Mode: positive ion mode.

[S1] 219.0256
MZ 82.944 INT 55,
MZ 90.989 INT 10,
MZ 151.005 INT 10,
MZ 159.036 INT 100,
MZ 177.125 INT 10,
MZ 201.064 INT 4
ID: Reads as inorganic or metal-containing ion. This scan alone may not settle the call. RT = 1.8 min

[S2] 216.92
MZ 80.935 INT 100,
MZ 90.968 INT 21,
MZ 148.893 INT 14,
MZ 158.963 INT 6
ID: Reads as inorganic or metal-containing ion. RT = 1.8 min

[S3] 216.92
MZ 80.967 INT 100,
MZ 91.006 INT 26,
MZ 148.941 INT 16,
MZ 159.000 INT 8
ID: Reads as inorganic or metal-containing ion. This scan alone may not settle the call. RT = 1.8 min

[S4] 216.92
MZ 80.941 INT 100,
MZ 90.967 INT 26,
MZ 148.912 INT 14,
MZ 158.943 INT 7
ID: Reads as inorganic or metal-containing ion. RT = 1.8 min

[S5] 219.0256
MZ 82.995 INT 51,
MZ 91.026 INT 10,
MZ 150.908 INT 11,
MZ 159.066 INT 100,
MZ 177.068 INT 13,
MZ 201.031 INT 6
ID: Reads as inorganic or metal-containing ion. This scan alone may not settle the call. RT = 1.8 min

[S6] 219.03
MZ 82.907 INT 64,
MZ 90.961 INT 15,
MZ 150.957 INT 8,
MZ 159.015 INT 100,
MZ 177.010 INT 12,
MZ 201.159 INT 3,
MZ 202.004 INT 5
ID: Reads as inorganic or metal-containing ion. This scan alone may not settle the call. RT = 1.8 min

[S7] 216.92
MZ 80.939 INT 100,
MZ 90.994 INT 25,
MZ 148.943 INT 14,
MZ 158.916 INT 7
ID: Reads as inorganic or metal-containing ion. This scan alone may not settle the call. RT = 1.8 min

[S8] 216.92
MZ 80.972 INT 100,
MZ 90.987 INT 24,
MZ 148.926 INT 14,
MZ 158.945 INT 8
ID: Reads as inorganic or metal-containing ion. This scan alone may not settle the call. RT = 1.8 min

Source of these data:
Species: Homo sapiens
MS platform: LTQ Orbitrap Velos (Thermo Scientific)
Study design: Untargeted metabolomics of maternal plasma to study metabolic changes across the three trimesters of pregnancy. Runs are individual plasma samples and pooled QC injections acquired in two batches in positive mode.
Sample: material: maternal plasma
Data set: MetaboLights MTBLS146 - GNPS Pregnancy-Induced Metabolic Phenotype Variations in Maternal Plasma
Keywords: Homo sapiens
Accession: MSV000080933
